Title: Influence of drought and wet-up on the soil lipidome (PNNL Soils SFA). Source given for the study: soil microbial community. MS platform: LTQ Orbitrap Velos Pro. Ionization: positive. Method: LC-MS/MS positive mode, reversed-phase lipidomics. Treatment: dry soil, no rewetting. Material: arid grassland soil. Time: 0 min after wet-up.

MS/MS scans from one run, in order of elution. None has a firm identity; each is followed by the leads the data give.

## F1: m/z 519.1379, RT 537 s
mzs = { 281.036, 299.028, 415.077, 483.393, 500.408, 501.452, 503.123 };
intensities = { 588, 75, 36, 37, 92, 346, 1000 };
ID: Likely siloxane background ion. A better scan would help confirm this.

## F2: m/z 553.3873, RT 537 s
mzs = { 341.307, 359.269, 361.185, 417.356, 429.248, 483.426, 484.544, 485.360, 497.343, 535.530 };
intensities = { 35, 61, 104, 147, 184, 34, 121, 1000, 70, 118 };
ann = ["", "", "", "", "", "", "", "C31H49O4+ loss of C4H4O", "", ""]
ID: Ion C35H53O5+, likely [M+H]+ of C35H52O5; structure open. Likely class: Prenol lipids. A better scan would help confirm this.
Chance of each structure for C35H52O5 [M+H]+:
- CC(C)=CCCC(C)=CCC12CC3CC(C(C)(C)O)C(CC=C(C)C)(C1=O)C(=O)C(C(=O)C(C)C)(C2=O)C3(C)C: 0.13
- other: 0.87

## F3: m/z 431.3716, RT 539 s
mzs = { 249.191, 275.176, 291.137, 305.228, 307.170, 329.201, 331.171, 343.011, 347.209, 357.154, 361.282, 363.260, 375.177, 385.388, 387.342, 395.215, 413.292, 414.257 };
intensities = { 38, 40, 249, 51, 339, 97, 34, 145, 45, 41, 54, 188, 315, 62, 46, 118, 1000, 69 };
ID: Ion formula probably C25H51O5+. This ion alone may not settle the call. Much of the strong signal is not assigned to this ion.

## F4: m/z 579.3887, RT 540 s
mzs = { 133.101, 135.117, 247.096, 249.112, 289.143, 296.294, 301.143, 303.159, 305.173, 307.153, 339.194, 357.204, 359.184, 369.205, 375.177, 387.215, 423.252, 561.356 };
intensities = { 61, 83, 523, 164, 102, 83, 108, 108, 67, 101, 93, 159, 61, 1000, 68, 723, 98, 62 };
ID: Low-mass fragments fit 135.117 C10H15+, 133.101 C10H13+.

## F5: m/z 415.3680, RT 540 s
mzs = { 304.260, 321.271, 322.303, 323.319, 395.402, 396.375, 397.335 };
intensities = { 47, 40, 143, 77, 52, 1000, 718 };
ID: Ion formula probably C25H49O4+. What was isolated is the M+2 isotope of that ion.

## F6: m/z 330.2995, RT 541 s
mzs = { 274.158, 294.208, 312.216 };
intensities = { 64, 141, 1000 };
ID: Ion formula probably C19H40NO3+. A better scan would help confirm this. Much of the strong signal is not assigned to this ion.

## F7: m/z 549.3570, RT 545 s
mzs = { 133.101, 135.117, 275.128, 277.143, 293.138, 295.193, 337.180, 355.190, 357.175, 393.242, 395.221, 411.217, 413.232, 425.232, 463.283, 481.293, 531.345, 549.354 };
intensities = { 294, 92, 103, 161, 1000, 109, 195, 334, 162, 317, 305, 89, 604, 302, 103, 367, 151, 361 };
ann = ["C10H13+", "C10H15+", "C17H15N4+", "C17H17N4+", "C17H17N4O+", "C20H25NO+•", "", "C23H23N4+", "", "", "C26H27N4+", "C26H27N4O+", "C26H29N4O+", "C27H29N4O+", "C31H35N4+ loss of C5H10O", "C31H37N4O+ loss of C5H8", "C36H43N4+ loss of H2O", "C36H45N4O+ precursor"]
ID: Ion formula probably C36H45N4O+. A better scan would help confirm this.

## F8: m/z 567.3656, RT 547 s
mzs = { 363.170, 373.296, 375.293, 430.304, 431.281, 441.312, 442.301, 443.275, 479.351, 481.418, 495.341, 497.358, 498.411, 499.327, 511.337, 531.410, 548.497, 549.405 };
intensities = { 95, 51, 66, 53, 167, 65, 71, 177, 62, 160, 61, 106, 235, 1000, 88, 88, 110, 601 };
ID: Ion formula probably C35H51O6+. A better scan would help confirm this. Much of the strong signal is not assigned to this ion.

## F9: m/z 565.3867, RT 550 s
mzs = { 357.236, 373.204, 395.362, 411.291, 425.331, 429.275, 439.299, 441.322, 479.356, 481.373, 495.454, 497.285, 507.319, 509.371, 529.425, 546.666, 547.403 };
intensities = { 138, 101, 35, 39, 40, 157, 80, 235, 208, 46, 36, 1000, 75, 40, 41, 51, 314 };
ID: Ion formula probably C36H53O5+. A better scan would help confirm this. Much of the strong signal is not assigned to this ion.

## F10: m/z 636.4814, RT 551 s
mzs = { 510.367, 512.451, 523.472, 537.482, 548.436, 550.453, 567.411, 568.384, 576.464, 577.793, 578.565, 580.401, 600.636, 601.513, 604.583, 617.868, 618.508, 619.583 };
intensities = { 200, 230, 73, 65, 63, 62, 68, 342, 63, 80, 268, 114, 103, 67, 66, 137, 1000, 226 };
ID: Ion formula probably C37H66NO7+. A better scan would help confirm this.

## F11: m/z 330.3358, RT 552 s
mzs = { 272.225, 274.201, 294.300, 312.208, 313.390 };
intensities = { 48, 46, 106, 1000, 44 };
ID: Ion formula probably C20H44NO2+. Much of the strong signal is not assigned to this ion.

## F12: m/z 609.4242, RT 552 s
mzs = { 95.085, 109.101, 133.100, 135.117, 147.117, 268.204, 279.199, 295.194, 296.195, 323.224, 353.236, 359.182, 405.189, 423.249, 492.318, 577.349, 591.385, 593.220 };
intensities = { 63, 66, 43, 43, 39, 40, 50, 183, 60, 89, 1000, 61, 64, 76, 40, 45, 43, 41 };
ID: Low-mass fragments fit 109.101 C8H13+, 95.085 C7H11+.

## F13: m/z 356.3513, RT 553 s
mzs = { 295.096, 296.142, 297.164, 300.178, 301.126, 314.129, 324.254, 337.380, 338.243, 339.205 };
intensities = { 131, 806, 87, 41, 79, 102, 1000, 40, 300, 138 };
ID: Ion formula probably C22H46NO2+. Much of the strong signal is not assigned to this ion.

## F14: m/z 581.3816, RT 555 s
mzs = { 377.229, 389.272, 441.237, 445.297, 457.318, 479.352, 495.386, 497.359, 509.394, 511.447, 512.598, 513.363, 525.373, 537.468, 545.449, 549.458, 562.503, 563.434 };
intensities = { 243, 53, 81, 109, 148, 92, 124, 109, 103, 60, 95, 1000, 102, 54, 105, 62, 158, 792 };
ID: Ion formula probably C36H53O6+. A better scan would help confirm this. Much of the strong signal is not assigned to this ion.

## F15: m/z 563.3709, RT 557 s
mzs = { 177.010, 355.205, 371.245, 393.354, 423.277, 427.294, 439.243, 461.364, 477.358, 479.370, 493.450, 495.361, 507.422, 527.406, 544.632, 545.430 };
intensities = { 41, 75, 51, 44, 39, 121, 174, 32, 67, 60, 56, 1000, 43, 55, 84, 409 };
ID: Ion formula probably C36H51O5+. This ion alone may not settle the call.
